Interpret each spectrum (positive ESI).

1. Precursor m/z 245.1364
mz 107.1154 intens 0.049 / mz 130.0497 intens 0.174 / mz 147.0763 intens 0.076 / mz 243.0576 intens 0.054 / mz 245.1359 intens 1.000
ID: The ion is C10H22NaO5+. This ion alone may not settle the call. Observed at 2.2 min.

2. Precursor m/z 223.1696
mz 55.0548 intens 0.158 = C4H7+ / mz 67.0546 intens 0.397 = C5H7+ / mz 69.0701 intens 0.180 = C5H9+ / mz 71.0495 intens 0.527 = C4H7O+ / mz 81.0700 intens 0.924 = C6H9+ / mz 83.0855 intens 0.186 = C6H11+ / mz 93.0699 intens 0.273 = C7H9+ / mz 95.0855 intens 1.000 = C7H11+ / mz 97.0648 intens 0.177 = C6H9O+ / mz 105.0699 intens 0.215 = C8H9+ / mz 107.0856 intens 0.276 = C8H11+ / mz 109.1011 intens 0.203 = C8H13+ / mz 121.1013 intens 0.420 = C9H13+ / mz 135.1167 intens 0.282 = C10H15+ (loss of C4H8O2) / mz 145.1017 intens 0.192 = C11H13+ (loss of C3H10O2) / mz 147.1168 intens 0.700 = C11H15+ (loss of C3H8O2) / mz 187.1485 intens 0.274 = C14H19+ (loss of 2 H2O) / mz 223.1693 intens 0.443 = C14H23O2+ precursor
ID: Tentatively the lipid FA 14:2;O (C14H24O3, [M+H-H2O]+). Observed at 5.6 min.

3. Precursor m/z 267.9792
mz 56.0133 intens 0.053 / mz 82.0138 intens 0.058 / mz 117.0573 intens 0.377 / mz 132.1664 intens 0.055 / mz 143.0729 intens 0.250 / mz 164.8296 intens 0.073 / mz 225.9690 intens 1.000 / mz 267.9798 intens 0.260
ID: Mass differences fit C2H2O to 225.9690. Low-mass fragments fit 56.0133 C2H2NO+. Observed at 2.4 min.

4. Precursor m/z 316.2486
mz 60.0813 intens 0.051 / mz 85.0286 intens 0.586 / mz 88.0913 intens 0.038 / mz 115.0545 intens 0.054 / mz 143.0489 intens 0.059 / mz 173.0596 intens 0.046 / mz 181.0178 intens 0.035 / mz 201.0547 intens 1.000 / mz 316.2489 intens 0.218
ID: The ion is C17H34NO4+. Much of the strong signal is not assigned to this ion. Observed at 3.9 min.

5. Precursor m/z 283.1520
mz 89.0592 intens 0.090 = C4H9O2+ / mz 154.9686 intens 0.064 / mz 265.1411 intens 0.150 = C13H22NaO4+ (loss of H2O) / mz 283.1512 intens 1.000 = C13H24NaO5+ precursor
ID: Best ion formula, uncertain: C13H24NaO5+. Observed at 2.2 min.

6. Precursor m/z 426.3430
mz 57.0704 intens 0.206 = C4H9+ / mz 71.0859 intens 0.368 = C5H11+ / mz 85.1013 intens 0.197 = C6H13+ / mz 89.0598 intens 1.000 = C4H9O2+ / mz 133.0858 intens 0.406 = C6H13O3+ / mz 168.2149 intens 0.084 / mz 177.1130 intens 0.116 = C8H17O4+ / mz 214.0633 intens 0.080 / mz 252.2733 intens 0.083
ID: [M+NH4]+ of C21H44O7; a weak lead is CCCCCCCCCOCCOCCOCCOCCOCCOCCO or something close to it. Likely class: Organooxygen compounds. Observed at 4.9 min.
Chance of each structure for C21H44O7 [M+NH4]+: CCCCCCCCCOCCOCCOCCOCCOCCOCCO: 0.37; CC(C)CCCCCCOCCOCCOCCOCCOCCOCCO (in silico): 0.04; not listed: 0.59

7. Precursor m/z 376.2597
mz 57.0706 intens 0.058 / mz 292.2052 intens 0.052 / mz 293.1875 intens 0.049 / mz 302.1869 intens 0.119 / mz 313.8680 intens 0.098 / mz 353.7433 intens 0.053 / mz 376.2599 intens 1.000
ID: [M+H]+ of C21H33N3O3; best candidate, uncertain: CC(C)(C)C(=O)Nc1cc(NC(=O)C(C)(C)C)cc(NC(=O)C(C)(C)C)c1. Observed at 4.4 min.

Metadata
Species: Homo sapiens
Acquired on: Q Exactive
Material: plasma
Clinical group: osteoarthritis
Project: 05122022 Osteoarthritis plasma
Tags: plasma, arthritis
MassIVE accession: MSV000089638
